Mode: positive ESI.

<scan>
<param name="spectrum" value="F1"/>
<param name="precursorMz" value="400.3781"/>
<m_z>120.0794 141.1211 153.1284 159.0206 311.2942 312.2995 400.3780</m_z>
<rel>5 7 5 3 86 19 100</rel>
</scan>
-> Best ion formula, uncertain: C24H50NO3+. Retention 8.7 min.
Fragment ions: 153.1284: C10H17O+ | 311.2942: C20H39O2+ (loss of C4H11NO) | 400.3780: C24H50NO3+ (precursor)

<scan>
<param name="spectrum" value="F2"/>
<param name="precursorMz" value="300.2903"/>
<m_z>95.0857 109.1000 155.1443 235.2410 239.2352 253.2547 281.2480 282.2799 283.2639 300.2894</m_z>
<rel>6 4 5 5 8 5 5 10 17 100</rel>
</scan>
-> The ion is C18H38NO2+. This scan alone may not settle the call. Retention 8.5 min.

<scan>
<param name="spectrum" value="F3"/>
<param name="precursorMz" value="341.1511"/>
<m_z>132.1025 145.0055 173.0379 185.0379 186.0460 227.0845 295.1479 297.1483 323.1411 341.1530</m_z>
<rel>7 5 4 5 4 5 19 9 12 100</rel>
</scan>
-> Best ion formula, uncertain: C18H26ClO4+. This scan alone may not settle the call. Retention 8.9 min.

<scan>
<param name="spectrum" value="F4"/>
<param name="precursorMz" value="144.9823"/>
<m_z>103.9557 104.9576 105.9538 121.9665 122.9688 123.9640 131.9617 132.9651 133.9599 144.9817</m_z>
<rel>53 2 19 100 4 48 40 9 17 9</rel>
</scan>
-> Likely inorganic or metal-containing ion. Retention 9.1 min.

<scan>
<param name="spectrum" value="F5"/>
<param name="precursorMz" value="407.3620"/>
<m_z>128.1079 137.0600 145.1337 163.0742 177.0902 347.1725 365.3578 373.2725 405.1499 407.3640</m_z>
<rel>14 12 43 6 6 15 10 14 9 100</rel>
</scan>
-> C25H47N2O2+; most likely C25H46N2O2 as [M+H]+. No structure assigned. Retention 8.3 min.

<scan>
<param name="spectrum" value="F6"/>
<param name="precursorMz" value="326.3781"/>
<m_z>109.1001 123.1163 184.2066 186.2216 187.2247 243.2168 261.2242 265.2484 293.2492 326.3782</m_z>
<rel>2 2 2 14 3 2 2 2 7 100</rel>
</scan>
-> [M]+ of C22H48N; probably Didecyl-dimethylammonium, CCCCCCCCCC[N+](C)(C)CCCCCCCCCC or a near isomer. Retention 8.3 min.

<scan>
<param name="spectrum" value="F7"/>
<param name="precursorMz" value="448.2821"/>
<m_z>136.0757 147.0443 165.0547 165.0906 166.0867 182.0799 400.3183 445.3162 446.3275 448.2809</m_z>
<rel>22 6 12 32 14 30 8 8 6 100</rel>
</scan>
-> Probably FA 18:3 amide of phenylalanine, C27H39NO3, as [M+Na]+. Another ion of the same compound would help confirm this. Retention 8.9 min.
Fragment ions: 136.0757: C8H10NO+ | 147.0443: C9H7O2+ | 165.0547: C9H9O3+ | 165.0906: C10H13O2+ | 166.0867: C9H12NO2+ | 182.0799: C7H13NNaO3+ | 448.2809: C27H39NNaO3+ (precursor)

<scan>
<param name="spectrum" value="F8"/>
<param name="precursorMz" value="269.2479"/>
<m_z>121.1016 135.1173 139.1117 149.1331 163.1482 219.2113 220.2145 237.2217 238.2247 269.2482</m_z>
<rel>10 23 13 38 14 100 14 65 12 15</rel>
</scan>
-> The ion is C17H33O2+. Class: Fatty Acyls. Retention 8.5 min.
Fragment ions: 121.1016: C9H13+ | 135.1173: C10H15+ | 139.1117: C9H15O+ | 219.2113: C16H27+ (loss of CH6O2) | 237.2217: C16H29O+ (loss of CH4O) | 269.2482: C17H33O2+ (precursor)

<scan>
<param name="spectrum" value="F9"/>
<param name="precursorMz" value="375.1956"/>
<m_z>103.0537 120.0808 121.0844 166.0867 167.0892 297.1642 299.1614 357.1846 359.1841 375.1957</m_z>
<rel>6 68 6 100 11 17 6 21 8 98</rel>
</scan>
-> Losses from the precursor: H2O to 357.1846. By mass alone: 120.0808 C8H10N+, 103.0537 C8H7+. Commonly read as 120.0808 (phenylalanine immonium), though other structures fit. Formula candidates: C17H31N2O5S+, score 0.17. Retention 8.9 min.

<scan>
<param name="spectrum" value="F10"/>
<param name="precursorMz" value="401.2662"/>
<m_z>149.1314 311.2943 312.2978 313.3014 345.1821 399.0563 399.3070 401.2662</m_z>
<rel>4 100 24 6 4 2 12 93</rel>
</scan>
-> Best ion formula, uncertain: C23H38NaO4+. This scan alone may not settle the call. Retention 8.7 min.

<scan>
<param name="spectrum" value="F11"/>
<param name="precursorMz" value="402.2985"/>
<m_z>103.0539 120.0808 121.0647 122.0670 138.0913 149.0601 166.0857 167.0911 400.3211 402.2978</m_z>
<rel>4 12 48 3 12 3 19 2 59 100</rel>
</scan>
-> The ion is C25H40NO3+. Class: Carboxylic acids and derivatives. This scan alone may not settle the call. Retention 9.1 min.
Fragment ions: 103.0539: C8H7+ | 120.0808: C8H10N+ | 121.0647: C8H9O+ | 138.0913: C8H12NO+ | 149.0601: C9H9O2+ | 166.0857: C9H12NO2+ | 402.2978: C25H40NO3+ (precursor)

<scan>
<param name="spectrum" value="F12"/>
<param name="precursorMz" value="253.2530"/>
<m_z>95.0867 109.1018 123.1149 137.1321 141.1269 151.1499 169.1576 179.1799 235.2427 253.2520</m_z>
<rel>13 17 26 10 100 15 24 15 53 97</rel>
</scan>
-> C17H33O+; most likely C17H32O as [M+H]+. No structure assigned. Retention 8.4 min.
Fragment ions: 109.1018: C8H13+ | 137.1321: C10H17+ | 141.1269: C9H17O+ | 169.1576: C11H21O+ (loss of C6H12) | 179.1799: C13H23+ (loss of C4H10O) | 235.2427: C17H31+ (loss of H2O) | 253.2520: C17H33O+ (precursor)

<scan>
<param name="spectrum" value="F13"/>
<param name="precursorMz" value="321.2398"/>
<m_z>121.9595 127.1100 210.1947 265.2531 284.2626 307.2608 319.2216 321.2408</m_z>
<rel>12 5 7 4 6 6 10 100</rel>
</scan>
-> The ion is C18H34NaO3+. Another ion of the same compound would help confirm this. Retention 8.2 min.

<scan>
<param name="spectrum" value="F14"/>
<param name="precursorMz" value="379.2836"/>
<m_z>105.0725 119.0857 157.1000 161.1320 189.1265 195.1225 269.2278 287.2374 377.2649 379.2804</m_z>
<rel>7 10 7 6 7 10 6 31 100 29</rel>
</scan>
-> The ion is C23H39O4+. This scan alone may not settle the call. Retention 8.7 min.

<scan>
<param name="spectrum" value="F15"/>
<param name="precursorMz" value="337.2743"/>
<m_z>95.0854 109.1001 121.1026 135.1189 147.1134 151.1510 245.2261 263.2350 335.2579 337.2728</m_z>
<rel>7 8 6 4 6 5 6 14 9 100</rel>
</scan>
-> The ion is C21H37O3+. This scan alone may not settle the call. Retention 8.8 min.

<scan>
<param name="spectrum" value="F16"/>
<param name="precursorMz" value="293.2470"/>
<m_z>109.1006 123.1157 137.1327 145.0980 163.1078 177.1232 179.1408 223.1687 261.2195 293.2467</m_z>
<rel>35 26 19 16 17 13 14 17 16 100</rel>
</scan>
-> The ion is C19H33O2+. Retention 8.3 min.

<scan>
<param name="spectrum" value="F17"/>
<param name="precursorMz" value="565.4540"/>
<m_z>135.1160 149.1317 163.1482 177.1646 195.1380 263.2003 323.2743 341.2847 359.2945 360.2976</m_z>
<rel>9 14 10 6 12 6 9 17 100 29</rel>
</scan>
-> By mass alone: 163.1482 C12H19+, 149.1317 C11H17+. Retention 7.8 min.

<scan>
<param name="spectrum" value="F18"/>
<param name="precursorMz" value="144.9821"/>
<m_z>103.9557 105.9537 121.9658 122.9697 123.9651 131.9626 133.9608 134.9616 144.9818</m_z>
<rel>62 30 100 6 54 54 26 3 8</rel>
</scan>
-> Likely inorganic or metal-containing ion. Retention 8.4 min.

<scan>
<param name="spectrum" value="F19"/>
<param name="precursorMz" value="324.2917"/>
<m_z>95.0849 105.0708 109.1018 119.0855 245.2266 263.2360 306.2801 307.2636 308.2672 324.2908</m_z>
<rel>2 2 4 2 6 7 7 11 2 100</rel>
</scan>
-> C20H38NO2+; most likely C20H37NO2 as [M+H]+. No structure assigned. Retention 8.1 min.
Fragment ions: 95.0849: C7H11+ | 105.0708: C8H9+ | 109.1018: C8H13+ | 119.0855: C9H11+ | 245.2266: C18H29+ (loss of C2H9NO2) | 263.2360: C18H31O+ (loss of C2H7NO) | 306.2801: C20H36NO+ (loss of H2O) | 307.2636: C20H35O2+ (loss of NH3) | 324.2908: C20H38NO2+ (precursor)

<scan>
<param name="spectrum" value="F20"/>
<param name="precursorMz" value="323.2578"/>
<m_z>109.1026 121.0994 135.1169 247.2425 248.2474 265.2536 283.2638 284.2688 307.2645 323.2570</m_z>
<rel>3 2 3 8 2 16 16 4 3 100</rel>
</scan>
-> Best ion formula, uncertain: C18H36NaO3+. Retention 8.1 min.
Fragment ions: 135.1169: C10H15+ | 247.2425: C18H31+ (loss of H5NaO3) | 265.2536: C18H33O+ (loss of H3NaO2) | 283.2638: C18H35O2+ (loss of HNaO) | 323.2570: C18H36NaO3+ (precursor)

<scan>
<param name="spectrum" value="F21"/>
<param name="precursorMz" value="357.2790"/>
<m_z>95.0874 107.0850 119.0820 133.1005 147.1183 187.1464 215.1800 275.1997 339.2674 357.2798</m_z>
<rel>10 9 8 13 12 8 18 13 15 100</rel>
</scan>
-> The ion is C24H37O2+. Retention 8.2 min.

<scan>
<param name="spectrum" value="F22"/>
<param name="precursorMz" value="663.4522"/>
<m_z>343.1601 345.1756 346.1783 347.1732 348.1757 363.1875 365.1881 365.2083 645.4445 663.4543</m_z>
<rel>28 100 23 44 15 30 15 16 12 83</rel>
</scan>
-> Formula candidates: C37H64N2O6P+, score 0.12. Retention 8.1 min.

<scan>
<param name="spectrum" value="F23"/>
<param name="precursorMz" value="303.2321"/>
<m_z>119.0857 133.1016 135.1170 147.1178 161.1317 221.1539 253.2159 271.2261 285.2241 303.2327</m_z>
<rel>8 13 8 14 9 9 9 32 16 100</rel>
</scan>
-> C20H31O2+; most likely C20H30O2 as [M+H]+. No structure assigned. This scan alone may not settle the call. Retention 8.8 min.
Fragment ions: 119.0857: C9H11+ | 133.1016: C10H13+ | 135.1170: C10H15+ | 147.1178: C11H15+ | 161.1317: C12H17+ | 221.1539: C14H21O2+ (loss of C6H10) | 253.2159: C16H29O2+ (loss of C4H2) | 303.2327: C20H31O2+ (precursor)

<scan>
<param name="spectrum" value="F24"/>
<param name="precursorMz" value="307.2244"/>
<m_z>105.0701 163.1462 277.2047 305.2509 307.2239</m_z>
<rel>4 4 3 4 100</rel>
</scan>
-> C17H32NaO3+; most likely C17H32O3 as [M+Na]+. No structure assigned. Another ion of the same compound would help confirm this. Retention 8.8 min.
Fragment ions: 105.0701: C8H9+ | 307.2239: C17H32NaO3+ (precursor)

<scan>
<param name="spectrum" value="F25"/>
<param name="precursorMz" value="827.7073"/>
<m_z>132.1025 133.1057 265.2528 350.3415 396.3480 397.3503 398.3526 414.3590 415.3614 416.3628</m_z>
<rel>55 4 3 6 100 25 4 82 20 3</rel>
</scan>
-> Best ion formula, uncertain: C48H95N2O8+. Another ion of the same compound would help confirm this. Retention 8.3 min.
Fragment ions: 132.1025: C6H14NO2+ | 350.3415: C23H44NO+ | 396.3480: C24H46NO3+ | 414.3590: C24H48NO4+

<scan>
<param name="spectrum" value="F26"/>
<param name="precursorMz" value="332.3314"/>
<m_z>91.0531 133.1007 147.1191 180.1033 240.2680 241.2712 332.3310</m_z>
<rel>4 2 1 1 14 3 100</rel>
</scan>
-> Tentatively Benzyl-dimethyl-tetradecylammonium, CCCCCCCCCCCCCC[N+](C)(C)Cc1ccccc1 or a related isomer (C23H42N, [M]+). Class: Benzene and substituted derivatives. This scan alone may not settle the call. Retention 7.8 min.
Ranked candidates for C23H42N [M]+: Benzyl-dimethyl-tetradecylammonium, CCCCCCCCCCCCCC[N+](C)(C)Cc1ccccc1: 58% | benzyl-dodecyl-diethylazanium, CCCCCCCCCCCC[N+](CC)(CC)Cc1ccccc1: 3% | other: 39%
Fragment ions: 133.1007: C10H13+ | 240.2680: C16H34N+ (loss of C7H8) | 332.3310: C23H42N+ (precursor)

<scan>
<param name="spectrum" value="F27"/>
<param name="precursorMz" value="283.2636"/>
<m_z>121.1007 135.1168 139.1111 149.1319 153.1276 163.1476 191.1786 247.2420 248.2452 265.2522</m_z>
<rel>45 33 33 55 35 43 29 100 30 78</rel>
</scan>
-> C18H35O2+; most likely C18H34O2 as [M+H]+. No structure assigned. Retention 8.2 min.
Fragment ions: 121.1007: C9H13+ | 135.1168: C10H15+ | 139.1111: C9H15O+ | 149.1319: C11H17+ | 153.1276: C10H17O+ | 247.2420: C18H31+ (loss of 2 H2O) | 265.2522: C18H33O+ (loss of H2O)

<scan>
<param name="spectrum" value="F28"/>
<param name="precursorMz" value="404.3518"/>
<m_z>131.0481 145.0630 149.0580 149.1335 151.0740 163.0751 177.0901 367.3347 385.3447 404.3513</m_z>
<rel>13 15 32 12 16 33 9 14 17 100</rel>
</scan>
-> [M+H]+ of C26H45NO2; probably 2-(octadecylamino)-2-phenylacetic acid, CCCCCCCCCCCCCCCCCCNC(C(=O)O)c1ccccc1 or a near isomer. Retention 8.0 min.

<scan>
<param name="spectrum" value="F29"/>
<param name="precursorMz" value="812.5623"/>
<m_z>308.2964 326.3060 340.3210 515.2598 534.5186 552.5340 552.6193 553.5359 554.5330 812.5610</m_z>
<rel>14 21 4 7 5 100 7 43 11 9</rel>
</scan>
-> C41H83NO12P+; most likely C41H82NO12P as [M+H]+. No structure assigned. Retention 8.5 min.
Fragment ions: 308.2964: C20H38NO+ | 326.3060: C20H40NO2+ | 340.3210: C21H42NO2+ | 515.2598: C22H44O11P+ | 552.5340: C35H70NO3+ | 554.5330: C38H68NO+ | 812.5610: C41H83NO12P+ (precursor)

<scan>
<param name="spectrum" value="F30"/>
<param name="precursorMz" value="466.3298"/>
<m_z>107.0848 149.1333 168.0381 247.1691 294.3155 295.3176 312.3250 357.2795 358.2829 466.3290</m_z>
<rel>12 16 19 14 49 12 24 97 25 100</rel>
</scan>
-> C23H49NO6P+; most likely C23H48NO6P as [M+H]+. No structure assigned. Class: Glycerophospholipids. This scan alone may not settle the call. Retention 8.2 min.
Fragment ions: 107.0848: C8H11+ | 149.1333: C11H17+ | 247.1691: C16H23O2+ | 294.3155: C20H40N+ | 312.3250: C20H42NO+ | 466.3290: C23H49NO6P+ (precursor)

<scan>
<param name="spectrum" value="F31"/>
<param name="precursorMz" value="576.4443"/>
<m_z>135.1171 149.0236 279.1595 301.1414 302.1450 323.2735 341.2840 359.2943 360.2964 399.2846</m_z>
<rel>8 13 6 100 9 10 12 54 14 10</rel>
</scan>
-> By mass alone: 135.1171 C10H15+. Retention 7.8 min.

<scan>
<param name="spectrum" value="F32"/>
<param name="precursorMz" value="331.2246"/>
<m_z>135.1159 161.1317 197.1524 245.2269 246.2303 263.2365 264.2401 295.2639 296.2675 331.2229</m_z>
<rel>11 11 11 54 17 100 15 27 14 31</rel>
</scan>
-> Best ion formula, uncertain: C19H32NaO3+. Another ion of the same compound would help confirm this. Retention 9.0 min.
Fragment ions: 135.1159: C10H15+ | 161.1317: C12H17+ | 245.2269: C18H29+ (loss of CH3NaO3) | 263.2365: C18H31O+ (loss of CHNaO2) | 331.2229: C19H32NaO3+ (precursor)

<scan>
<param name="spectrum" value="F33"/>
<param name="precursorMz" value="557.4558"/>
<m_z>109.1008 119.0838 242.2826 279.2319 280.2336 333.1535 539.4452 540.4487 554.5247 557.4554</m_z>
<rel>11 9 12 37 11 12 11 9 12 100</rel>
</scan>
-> The ion is C36H61O4+. This scan alone may not settle the call. Retention 9.0 min.

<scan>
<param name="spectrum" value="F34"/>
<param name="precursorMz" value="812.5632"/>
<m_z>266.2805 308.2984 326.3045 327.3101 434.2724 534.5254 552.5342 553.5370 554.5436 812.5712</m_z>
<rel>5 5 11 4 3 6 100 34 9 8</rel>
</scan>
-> C41H83NO12P+; most likely C41H82NO12P as [M+H]+. No structure assigned. Retention 9.0 min.
Fragment ions: 326.3045: C20H40NO2+ | 534.5254: C35H68NO2+ | 552.5342: C35H70NO3+ | 812.5712: C41H83NO12P+ (precursor)

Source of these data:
Organism: Homo sapiens
Instrument: maXis
Study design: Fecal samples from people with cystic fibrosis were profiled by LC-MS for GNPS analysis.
This injection: material: feces; clinical group: cystic fibrosis
Data set: CF Fecal study
Tags: cystic fibrosis, fecal
Accession: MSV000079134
